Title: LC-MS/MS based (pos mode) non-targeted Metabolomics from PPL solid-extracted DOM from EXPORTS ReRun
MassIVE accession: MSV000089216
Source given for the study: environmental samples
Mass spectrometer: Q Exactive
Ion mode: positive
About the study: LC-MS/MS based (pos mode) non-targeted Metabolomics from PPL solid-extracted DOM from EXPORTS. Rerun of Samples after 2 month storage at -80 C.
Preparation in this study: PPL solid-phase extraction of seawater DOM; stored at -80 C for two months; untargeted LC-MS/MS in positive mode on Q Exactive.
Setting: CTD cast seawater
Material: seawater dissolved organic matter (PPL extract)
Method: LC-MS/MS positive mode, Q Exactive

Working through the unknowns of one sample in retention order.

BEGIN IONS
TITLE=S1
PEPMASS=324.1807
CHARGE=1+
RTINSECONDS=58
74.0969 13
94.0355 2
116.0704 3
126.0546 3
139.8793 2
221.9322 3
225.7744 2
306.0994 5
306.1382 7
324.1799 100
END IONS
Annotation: Best ion formula, uncertain: C17H26NO5+. Another ion of the same compound would help confirm this.

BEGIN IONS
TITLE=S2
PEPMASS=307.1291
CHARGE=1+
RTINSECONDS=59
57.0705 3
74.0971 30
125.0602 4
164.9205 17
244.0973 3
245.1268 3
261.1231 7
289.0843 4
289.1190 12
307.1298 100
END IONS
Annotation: Best ion formula, uncertain: C15H19N2O5+. A better scan would help confirm this. (p = 0.79).
Annotated peaks: 307.1298 C15H19N2O5+ (precursor); 289.1190 C15H17N2O4+ (loss of H2O); 244.0973 C14H14NO3+ (loss of CH5NO2); 125.0602 C7H9O2+; 74.0971 C4H12N+; 57.0705 C4H9+

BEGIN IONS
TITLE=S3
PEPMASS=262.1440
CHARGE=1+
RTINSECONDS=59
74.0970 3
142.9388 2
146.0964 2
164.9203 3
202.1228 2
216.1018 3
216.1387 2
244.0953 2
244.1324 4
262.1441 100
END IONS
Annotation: Best ion formula, uncertain: C15H20NO3+. (p = 0.81).
Annotated peaks: 262.1441 C15H20NO3+ (precursor); 216.1387 C14H18NO+ (loss of CH2O2); 216.1018 C13H14NO2+ (loss of C2H6O); 202.1228 C13H16NO+ (loss of C2H4O2); 146.0964 C10H12N+; 74.0970 C4H12N+

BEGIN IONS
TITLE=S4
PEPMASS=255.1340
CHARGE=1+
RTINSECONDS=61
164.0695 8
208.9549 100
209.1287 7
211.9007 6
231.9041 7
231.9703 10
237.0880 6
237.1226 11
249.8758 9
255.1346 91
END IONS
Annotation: Best ion formula, uncertain: C12H19N2O4+. A better scan would help confirm this.

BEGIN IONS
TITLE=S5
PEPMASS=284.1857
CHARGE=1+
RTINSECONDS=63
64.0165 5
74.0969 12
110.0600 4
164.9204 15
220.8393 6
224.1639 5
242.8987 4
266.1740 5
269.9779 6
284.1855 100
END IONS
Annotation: The ion is C15H26NO4+. A better scan would help confirm this.

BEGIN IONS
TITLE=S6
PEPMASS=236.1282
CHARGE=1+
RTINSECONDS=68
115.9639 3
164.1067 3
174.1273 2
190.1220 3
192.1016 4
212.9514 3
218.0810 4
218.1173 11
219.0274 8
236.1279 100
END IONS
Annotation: The ion is C13H18NO3+.

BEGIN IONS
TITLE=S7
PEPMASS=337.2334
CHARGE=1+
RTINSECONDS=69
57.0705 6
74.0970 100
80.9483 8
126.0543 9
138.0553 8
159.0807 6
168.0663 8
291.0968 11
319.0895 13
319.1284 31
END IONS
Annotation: Small ions: 74.0970 C4H12N+. No confident formula. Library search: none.

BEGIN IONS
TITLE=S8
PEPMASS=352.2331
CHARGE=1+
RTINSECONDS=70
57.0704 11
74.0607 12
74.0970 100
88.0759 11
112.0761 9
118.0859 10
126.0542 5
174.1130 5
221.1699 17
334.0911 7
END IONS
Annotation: Best ion formula, uncertain: C16H34NO7+. (p = 0.52).
Annotated peaks: 174.1130 C8H16NO3+; 118.0859 C5H12NO2+; 112.0761 C6H10NO+; 88.0759 C4H10NO+; 74.0970 C4H12N+; 74.0607 C3H8NO+; 57.0704 C4H9+

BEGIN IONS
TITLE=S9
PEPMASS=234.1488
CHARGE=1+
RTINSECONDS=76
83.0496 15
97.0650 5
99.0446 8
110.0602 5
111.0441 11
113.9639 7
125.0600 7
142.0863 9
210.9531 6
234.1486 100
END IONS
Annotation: The ion is C14H20NO2+. A better scan would help confirm this. (p = 0.96).
Annotated peaks: 234.1486 C14H20NO2+ (precursor); 142.0863 C7H12NO2+ (loss of C7H8); 125.0600 C7H9O2+; 111.0441 C6H7O2+; 110.0602 C6H8NO+; 99.0446 C5H7O2+; 97.0650 C6H9O+; 83.0496 C5H7O+

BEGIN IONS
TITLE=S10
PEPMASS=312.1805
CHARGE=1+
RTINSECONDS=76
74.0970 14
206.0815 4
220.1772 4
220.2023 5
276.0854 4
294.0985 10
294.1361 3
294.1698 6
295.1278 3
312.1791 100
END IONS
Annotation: Precursor loses H2O to 294.1698. Small ions: 74.0970 C4H12N+. No confident formula. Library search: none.

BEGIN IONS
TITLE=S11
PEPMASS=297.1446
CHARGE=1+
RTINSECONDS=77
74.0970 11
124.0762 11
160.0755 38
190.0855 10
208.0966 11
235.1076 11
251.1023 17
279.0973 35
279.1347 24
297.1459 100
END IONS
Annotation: Best ion formula, uncertain: C14H21N2O5+. (p = 0.57).
Annotated peaks: 297.1459 C14H21N2O5+ (precursor); 279.1347 C14H19N2O4+ (loss of H2O); 235.1076 C12H15N2O3+ (loss of C2H6O2); 208.0966 C11H14NO3+ (loss of C3H7NO2); 160.0755 C10H10NO+; 124.0762 C7H10NO+; 74.0970 C4H12N+

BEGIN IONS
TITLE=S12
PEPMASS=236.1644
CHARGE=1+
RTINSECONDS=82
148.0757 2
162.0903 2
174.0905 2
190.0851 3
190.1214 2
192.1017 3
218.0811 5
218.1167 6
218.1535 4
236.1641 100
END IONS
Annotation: Best ion formula, uncertain: C14H22NO2+. A better scan would help confirm this.

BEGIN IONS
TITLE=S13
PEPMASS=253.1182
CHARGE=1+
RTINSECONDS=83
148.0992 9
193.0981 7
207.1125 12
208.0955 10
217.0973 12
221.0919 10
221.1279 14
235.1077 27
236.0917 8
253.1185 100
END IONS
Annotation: C12H17N2O4+; most likely C12H16N2O4 as [M+H]+. No structure assigned. (p = 0.71).
Ranked candidates for C12H16N2O4 [M+H]+: 3-ethyl-2,5-pyrazinedipropanoic acid, CCc1nc(CCC(=O)O)cnc1CCC(=O)O (19%); 4,5-diamino-2,7-di(ethylidene)octa-3,5-dienedioic acid, CC=C(C=C(N)C(N)=CC(=CC)C(=O)O)C(=O)O (4%); other (77%)
Annotated peaks: 253.1185 C12H17N2O4+ (precursor); 236.0917 C12H14NO4+ (loss of NH3); 235.1077 C12H15N2O3+ (loss of H2O); 221.0919 C11H13N2O3+ (loss of CH4O); 217.0973 C12H13N2O2+ (loss of 2 H2O); 207.1125 C11H15N2O2+ (loss of CH2O2); 193.0981 C10H13N2O2+ (loss of C2H4O2); 148.0992 C9H12N2+•

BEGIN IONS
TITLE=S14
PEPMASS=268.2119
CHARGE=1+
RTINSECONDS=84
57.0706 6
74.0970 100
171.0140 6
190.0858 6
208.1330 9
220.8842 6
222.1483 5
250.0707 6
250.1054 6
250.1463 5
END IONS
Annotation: Best ion formula, uncertain: C12H30NO5+. The call may need more than this one scan. (p = 0.63).
Annotated peaks: 57.0706 C4H9+

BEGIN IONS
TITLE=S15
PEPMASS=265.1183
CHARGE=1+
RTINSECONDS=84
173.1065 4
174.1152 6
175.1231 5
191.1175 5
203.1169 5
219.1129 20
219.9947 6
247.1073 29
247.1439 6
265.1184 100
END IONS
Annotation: The ion is C13H17N2O4+.

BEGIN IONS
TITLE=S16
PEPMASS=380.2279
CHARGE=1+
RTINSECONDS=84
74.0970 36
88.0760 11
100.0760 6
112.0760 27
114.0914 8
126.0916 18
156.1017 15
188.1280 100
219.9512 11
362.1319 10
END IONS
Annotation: Small ions: 126.0916 C7H12NO+, 114.0914 C6H12NO+, 112.0760 C6H10NO+, 100.0760 C5H10NO+, 88.0760 C4H10NO+, 74.0970 C4H12N+. No confident formula. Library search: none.

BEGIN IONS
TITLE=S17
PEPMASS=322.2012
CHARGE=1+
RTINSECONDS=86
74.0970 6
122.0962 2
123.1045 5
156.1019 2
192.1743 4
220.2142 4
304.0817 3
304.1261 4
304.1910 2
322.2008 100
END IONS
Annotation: The ion is C18H28NO4+.

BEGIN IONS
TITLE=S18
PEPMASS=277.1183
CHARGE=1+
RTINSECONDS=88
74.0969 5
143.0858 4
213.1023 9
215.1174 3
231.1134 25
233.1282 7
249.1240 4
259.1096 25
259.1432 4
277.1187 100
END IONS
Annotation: The ion is C14H17N2O4+. Another ion of the same compound would help confirm this. (p = 0.93).
Annotated peaks: 277.1187 C14H17N2O4+ (precursor); 249.1240 C13H17N2O3+ (loss of CO); 233.1282 C13H17N2O2+ (loss of CO2); 231.1134 C13H15N2O2+ (loss of CH2O2); 213.1023 C13H13N2O+ (loss of CH2O2 + H2O); 143.0858 C11H11+; 74.0969 C4H12N+

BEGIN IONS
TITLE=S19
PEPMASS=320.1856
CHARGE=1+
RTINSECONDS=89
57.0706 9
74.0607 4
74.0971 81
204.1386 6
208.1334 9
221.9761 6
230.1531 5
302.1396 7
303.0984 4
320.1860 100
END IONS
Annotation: Best ion formula, uncertain: C18H26NO4+. (p = 0.68).
Annotated peaks: 320.1860 C18H26NO4+ (precursor); 208.1334 C12H18NO2+; 204.1386 C13H18NO+; 74.0971 C4H12N+; 74.0607 C3H8NO+; 57.0706 C4H9+

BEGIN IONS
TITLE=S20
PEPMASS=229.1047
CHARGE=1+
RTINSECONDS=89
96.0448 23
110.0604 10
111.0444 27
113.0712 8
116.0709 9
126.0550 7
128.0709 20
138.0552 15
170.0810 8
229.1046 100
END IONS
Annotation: Small ions: 113.0712 C5H9N2O+, 110.0604 C6H8NO+, 96.0448 C5H6NO+. No confident formula. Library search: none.

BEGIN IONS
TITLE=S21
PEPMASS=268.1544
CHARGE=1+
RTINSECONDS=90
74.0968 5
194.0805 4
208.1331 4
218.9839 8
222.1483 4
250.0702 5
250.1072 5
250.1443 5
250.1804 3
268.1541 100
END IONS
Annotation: Best ion formula, uncertain: C14H22NO4+.

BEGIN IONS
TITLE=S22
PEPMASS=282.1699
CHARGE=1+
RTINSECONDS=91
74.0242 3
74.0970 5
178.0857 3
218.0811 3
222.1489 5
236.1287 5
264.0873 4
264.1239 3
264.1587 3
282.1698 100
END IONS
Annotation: C15H24NO4+; most likely C15H23NO4 as [M+H]+. No structure assigned. (p = 0.75).
Annotated peaks: 282.1698 C15H24NO4+ (precursor); 236.1287 C13H18NO3+ (loss of C2H6O); 222.1489 C13H20NO2+ (loss of C2H4O2); 74.0970 C4H12N+; 74.0242 C2H4NO2+

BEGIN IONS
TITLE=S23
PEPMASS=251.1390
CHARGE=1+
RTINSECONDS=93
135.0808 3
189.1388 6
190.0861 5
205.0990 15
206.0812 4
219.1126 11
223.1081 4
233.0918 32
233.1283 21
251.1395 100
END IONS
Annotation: The ion is C13H19N2O3+. (p = 0.98).
Annotated peaks: 251.1395 C13H19N2O3+ (precursor); 233.1283 C13H17N2O2+ (loss of H2O); 223.1081 C11H15N2O3+ (loss of C2H4); 219.1126 C12H15N2O2+ (loss of CH4O); 206.0812 C11H12NO3+ (loss of C2H7N); 190.0861 C11H12NO2+ (loss of C2H7NO); 189.1388 C12H17N2+ (loss of CH2O3); 135.0808 C9H11O+

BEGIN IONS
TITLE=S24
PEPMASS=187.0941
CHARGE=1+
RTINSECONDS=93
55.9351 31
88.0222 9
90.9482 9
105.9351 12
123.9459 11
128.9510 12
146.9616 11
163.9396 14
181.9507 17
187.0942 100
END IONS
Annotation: The ion is C7H16NaO4+. Another ion of the same compound would help confirm this. Much of the strong signal is not assigned to this ion.

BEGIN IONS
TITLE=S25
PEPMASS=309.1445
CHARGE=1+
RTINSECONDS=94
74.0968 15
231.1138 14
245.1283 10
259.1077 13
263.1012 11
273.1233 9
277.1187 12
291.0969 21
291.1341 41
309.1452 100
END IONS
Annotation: C15H21N2O5+; most likely C15H20N2O5 as [M+H]+. No structure assigned. (p = 0.71).
Annotated peaks: 309.1452 C15H21N2O5+ (precursor); 291.1341 C15H19N2O4+ (loss of H2O); 277.1187 C14H17N2O4+ (loss of CH4O); 273.1233 C15H17N2O3+ (loss of 2 H2O); 259.1077 C14H15N2O3+ (loss of CH6O2); 245.1283 C14H17N2O2+ (loss of CH2O2 + H2O); 231.1138 C13H15N2O2+ (loss of C2H6O3); 74.0968 C4H12N+

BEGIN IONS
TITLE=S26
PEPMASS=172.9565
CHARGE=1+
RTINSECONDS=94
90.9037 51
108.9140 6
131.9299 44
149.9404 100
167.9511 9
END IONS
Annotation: Likely inorganic or metal-containing ion. (p = 0.80)

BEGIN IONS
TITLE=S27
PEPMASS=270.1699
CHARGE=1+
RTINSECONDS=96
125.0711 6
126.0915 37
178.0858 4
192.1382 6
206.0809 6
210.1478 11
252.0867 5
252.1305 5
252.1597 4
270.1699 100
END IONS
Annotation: Best ion formula, uncertain: C14H24NO4+. (p = 0.70).
Annotated peaks: 270.1699 C14H24NO4+ (precursor); 252.1597 C14H22NO3+ (loss of H2O); 192.1382 C12H18NO+ (loss of C2H6O3); 126.0915 C7H12NO+

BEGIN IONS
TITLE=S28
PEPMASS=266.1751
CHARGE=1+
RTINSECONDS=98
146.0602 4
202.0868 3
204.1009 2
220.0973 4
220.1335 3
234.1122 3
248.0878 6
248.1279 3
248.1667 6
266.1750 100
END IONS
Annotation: Best ion formula, uncertain: C15H24NO3+.

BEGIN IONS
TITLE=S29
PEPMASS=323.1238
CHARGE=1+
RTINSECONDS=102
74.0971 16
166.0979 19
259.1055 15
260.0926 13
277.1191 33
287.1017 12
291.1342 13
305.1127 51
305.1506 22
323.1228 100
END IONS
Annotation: The ion is C15H19N2O6+. A better scan would help confirm this. (p = 0.97).
Annotated peaks: 323.1228 C15H19N2O6+ (precursor); 277.1191 C14H17N2O4+ (loss of CH2O2); 260.0926 C14H14NO4+ (loss of CH5NO2); 259.1055 C11H17NO6+•; 74.0971 C4H12N+

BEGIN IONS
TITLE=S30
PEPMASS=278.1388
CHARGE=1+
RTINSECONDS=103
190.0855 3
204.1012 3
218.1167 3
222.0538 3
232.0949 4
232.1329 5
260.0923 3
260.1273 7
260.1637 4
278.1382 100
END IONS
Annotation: C15H20NO4+; most likely C15H19NO4 as [M+H]+. No structure assigned.

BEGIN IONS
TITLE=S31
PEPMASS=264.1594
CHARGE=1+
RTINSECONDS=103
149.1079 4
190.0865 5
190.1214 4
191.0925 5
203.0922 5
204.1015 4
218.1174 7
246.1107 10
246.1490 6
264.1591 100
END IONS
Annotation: C15H22NO3+; most likely C15H21NO3 as [M+H]+. No structure assigned.

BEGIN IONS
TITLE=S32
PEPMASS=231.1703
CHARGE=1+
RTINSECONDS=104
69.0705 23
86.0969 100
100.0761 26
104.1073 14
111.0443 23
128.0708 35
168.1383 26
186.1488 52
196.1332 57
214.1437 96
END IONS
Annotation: C11H23N2O3+; most likely C11H22N2O3 as [M+H]+. No structure assigned. Class: Fatty Acyls. (p = 0.72).
Ranked candidates for C11H22N2O3 [M+H]+: NC(=O)CCCCC(=O)NCCCCCO (in silico) (14%); other (86%)
Annotated peaks: 214.1437 C11H20NO3+ (loss of NH3); 196.1332 C11H18NO2+ (loss of H2O + NH3); 186.1488 C10H20NO2+ (loss of CH3NO); 168.1383 C10H18NO+ (loss of CH5NO2); 128.0708 C6H10NO2+; 111.0443 C6H7O2+; 104.1073 C5H14NO+; 100.0761 C5H10NO+; 86.0969 C5H12N+; 69.0705 C5H9+

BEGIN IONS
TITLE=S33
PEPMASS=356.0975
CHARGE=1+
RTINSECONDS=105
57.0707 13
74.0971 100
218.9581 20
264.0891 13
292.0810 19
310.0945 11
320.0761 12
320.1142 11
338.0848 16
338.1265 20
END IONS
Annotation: Best ion formula, uncertain: C15H18NO9+.

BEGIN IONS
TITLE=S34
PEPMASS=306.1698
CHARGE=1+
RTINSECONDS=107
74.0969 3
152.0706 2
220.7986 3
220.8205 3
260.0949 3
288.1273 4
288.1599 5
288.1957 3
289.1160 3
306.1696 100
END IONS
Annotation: Best ion formula, uncertain: C17H24NO4+.
